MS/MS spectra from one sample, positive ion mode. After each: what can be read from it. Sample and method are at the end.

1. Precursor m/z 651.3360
strong (>30%): 651.3367 [precursor]
medium (5-30%): 355.1601 482.2558 579.2786 580.2770
weak (<5%): 337.1762 410.2049 426.1926 [C24H28NO6+] 554.2840 648.3001
ID: Ion formula probably C33H48N4NaO8+. This ion alone may not settle the call. Confidence 0.75. Retention 252 s.

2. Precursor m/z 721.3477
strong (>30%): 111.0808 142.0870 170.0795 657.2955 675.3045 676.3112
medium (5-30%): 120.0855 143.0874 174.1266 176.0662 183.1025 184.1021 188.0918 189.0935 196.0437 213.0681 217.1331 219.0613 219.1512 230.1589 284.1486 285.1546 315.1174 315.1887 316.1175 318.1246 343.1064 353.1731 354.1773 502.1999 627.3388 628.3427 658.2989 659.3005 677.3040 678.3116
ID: Neutral losses: C2H6O to 675.3045. Low-mass fragments fit 142.0870 C7H12NO2+, 111.0808 C7H11O+. Formula: undetermined. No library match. Retention 271 s.

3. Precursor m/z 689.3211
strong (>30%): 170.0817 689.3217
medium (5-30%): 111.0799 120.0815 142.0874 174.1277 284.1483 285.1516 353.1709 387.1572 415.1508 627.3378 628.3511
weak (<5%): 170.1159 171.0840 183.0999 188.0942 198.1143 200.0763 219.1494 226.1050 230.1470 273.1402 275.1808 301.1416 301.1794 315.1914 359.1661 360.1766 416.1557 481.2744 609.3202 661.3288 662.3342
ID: Low-mass fragments fit 174.1277 C12H16N+, 170.0817 C8H12NO3+, 120.0815 C8H10N+. Commonly read as 120.0815 (phenylalanine immonium), though other structures fit. Formula: undetermined. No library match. Retention 283 s.

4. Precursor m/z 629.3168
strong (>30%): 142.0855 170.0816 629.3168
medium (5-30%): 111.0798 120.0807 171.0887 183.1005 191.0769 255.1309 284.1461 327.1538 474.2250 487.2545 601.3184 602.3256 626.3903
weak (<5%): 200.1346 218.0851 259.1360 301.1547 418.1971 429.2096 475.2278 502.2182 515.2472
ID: Neutral losses: CO to 601.3184. Low-mass fragments fit 170.0816 C8H12NO3+, 120.0807 C8H10N+. Commonly read as 120.0807 (phenylalanine immonium), though other structures fit. Formula: undetermined. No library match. Retention 329 s.

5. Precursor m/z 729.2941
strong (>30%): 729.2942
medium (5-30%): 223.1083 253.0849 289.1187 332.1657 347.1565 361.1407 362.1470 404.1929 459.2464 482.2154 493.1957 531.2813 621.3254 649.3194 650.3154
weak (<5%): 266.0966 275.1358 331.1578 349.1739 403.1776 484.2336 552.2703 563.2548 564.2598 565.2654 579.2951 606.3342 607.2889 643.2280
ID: Tentative formulas, best first: C40H46N2O9P+ (score 0.15, explains 100%). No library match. Retention 343 s.

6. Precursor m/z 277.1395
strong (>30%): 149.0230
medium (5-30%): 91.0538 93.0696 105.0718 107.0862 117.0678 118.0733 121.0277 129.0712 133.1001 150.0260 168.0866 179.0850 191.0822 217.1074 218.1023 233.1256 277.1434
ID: Low-mass fragments fit 107.0862 C8H11+, 93.0696 C7H9+, 91.0538 C7H7+. Formula: undetermined. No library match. Retention 397 s.

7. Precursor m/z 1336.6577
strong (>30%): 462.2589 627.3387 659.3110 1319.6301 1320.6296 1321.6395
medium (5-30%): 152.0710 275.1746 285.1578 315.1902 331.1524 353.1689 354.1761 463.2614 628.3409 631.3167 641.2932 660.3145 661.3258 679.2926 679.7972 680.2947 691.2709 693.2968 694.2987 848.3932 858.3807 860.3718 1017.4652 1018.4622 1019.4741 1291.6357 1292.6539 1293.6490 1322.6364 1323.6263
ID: Neutral losses: NH3 to 1319.6301. Low-mass fragments fit 152.0710 C8H10NO2+. Formula: undetermined. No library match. Retention 453 s.

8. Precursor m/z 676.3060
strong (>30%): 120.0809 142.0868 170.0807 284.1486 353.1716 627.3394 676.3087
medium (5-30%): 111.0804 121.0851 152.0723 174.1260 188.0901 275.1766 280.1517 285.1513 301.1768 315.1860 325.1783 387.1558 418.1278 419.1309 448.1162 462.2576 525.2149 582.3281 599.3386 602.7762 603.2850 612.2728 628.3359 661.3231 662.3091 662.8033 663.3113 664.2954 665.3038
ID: Low-mass fragments fit 142.0868 C7H12NO2+, 120.0809 C8H10N+. Commonly read as 120.0809 (phenylalanine immonium), though other structures fit. Formula: undetermined. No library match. Retention 461 s.

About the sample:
Species: Cyanobacteria
MS platform: maXis
Study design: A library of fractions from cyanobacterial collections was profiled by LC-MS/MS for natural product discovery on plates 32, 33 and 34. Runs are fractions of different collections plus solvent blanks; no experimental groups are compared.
Dataset: Cyanobacteria Plate 32 33 34
Accession: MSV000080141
